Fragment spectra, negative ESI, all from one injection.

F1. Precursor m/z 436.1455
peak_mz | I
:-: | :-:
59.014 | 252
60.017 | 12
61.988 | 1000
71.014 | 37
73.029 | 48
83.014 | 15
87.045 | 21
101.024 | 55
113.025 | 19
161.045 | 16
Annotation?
Tentative formulas, best first: C17H26NO12- (score 0.85, explains 92%). If C17H26NO12-: main product ions: 101.024 C4H5O3-, 73.029 C3H5O2-, 59.014 C2H3O2-. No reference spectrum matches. Collision energy 27.5.

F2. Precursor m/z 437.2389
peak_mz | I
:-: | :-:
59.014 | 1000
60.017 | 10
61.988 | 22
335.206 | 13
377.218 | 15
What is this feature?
Tentative composition C20H37O10-. Collision energy 27.5.
Peaks: 59.014 = C2H3O2-

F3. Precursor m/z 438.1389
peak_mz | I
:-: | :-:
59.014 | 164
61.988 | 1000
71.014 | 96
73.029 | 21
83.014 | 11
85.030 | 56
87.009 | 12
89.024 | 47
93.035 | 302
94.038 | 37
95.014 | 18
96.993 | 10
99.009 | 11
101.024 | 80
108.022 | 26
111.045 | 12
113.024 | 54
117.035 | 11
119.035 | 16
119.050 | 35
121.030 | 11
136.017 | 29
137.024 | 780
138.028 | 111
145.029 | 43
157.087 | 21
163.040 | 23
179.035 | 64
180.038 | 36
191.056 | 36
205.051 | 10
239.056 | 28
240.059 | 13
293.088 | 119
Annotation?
By mass alone: 137.024 C7H5O3-, 113.024 C5H5O3-, 101.024 C4H5O3-, 93.035 C6H5O-, 85.030 C4H5O2-, 71.014 C3H3O2-, 59.014 C2H3O2-. No confident formula. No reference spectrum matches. Collision energy 27.5.

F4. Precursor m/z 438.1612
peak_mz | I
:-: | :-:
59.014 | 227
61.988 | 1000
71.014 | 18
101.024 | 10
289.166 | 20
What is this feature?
By mass alone: 59.014 C2H3O2-. Tentative formulas, best first: C17H28NO12- (score 0.82, explains 100%). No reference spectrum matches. Collision energy 27.5.

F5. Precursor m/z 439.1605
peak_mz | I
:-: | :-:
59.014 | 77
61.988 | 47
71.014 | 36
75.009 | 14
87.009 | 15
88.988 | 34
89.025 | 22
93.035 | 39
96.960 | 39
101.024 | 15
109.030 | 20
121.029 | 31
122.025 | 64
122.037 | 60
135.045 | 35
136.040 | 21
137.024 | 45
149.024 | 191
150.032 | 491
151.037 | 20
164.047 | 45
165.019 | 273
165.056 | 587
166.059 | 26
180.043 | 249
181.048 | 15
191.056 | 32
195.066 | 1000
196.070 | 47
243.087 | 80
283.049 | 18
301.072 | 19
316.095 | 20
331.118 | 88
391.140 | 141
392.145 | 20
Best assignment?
Tentatively COc1cc(C(O)C(CO)Oc2c(OC)cc(C(O)C(O)CO)cc2OC)ccc1O (C21H28O10, [M-H]-). Collision energy 27.5.
Structure candidates for C21H28O10 [M-H]-, most likely first: COc1cc(C(O)C(CO)Oc2c(OC)cc(C(O)C(O)CO)cc2OC)ccc1O (64%) | not listed (36%)
Peaks: 59.014 = C2H3O2- | 137.024 = C7H5O3- | 149.024 = C8H5O3- | 150.032 = C8H6O3-• | 165.019 = C8H5O4- | 165.056 = C9H9O3- | 180.043 = C9H8O4-• | 195.066 = C10H11O4- | 331.118 = C18H19O6- | 391.140 = C20H23O8- (loss of CH4O2)

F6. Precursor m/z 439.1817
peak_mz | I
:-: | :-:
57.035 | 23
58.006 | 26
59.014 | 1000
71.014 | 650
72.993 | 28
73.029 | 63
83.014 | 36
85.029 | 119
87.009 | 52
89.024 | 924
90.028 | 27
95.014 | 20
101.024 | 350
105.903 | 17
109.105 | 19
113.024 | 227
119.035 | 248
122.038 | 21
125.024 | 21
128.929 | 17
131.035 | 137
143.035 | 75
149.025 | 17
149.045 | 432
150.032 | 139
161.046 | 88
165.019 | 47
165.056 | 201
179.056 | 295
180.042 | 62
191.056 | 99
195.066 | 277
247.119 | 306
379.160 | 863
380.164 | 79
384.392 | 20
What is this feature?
Likely formula C16H28O10 ([M+CH3COO]-, ion C18H31O12-). Collision energy 27.5.
Peaks: 59.014 = C2H3O2- | 71.014 = C3H3O2- | 73.029 = C3H5O2- | 85.029 = C4H5O2- | 87.009 = C3H3O3- | 89.024 = C3H5O3- | 101.024 = C4H5O3- | 113.024 = C5H5O3- | 119.035 = C4H7O4- | 131.035 = C5H7O4- | 143.035 = C6H7O4- | 149.045 = C5H9O5- | 150.032 = C8H6O3-• | 161.046 = C6H9O5- | 165.019 = C8H5O4- | 165.056 = C9H9O3- | 179.056 = C6H11O6- | 191.056 = C7H11O6- | 195.066 = C10H11O4- | 247.119 = C11H19O6-

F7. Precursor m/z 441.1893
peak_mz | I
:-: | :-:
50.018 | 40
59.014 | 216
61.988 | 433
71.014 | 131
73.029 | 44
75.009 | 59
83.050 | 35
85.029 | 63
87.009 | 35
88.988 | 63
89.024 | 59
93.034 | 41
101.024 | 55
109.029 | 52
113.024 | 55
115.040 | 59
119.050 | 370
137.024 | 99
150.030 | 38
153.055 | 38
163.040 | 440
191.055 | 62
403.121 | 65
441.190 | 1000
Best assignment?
By mass alone: 137.024 C7H5O3-, 119.050 C8H7O-, 113.024 C5H5O3-, 101.024 C4H5O3-, 93.034 C6H5O-, 89.024 C3H5O3-, 87.009 C3H3O3-, 85.029 C4H5O2-, 83.050 C5H7O-, 75.009 C2H3O3-, 73.029 C3H5O2-, 71.014 C3H3O2-, 59.014 C2H3O2-. No confident formula. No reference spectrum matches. Collision energy 27.5.

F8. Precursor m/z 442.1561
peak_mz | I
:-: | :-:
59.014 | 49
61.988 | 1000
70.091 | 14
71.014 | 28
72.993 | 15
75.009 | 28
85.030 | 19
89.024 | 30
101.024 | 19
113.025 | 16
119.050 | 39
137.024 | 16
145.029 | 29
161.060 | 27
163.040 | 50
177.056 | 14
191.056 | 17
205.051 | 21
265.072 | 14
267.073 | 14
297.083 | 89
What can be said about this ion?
Tentative formulas, best first: C16H28NO13- (score 0.79, explains 93%). If C16H28NO13-: peaks explained: 297.083 C10H17O10-, 163.040 C9H7O3-, 59.014 C2H3O2-. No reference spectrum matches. Collision energy 27.5.

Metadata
Source given for the study: Forsythia viridissima
Instrument: Q Exactive
Study: Reference metabolome of Forsythia viridissima, several tissues, redundant spectra removed
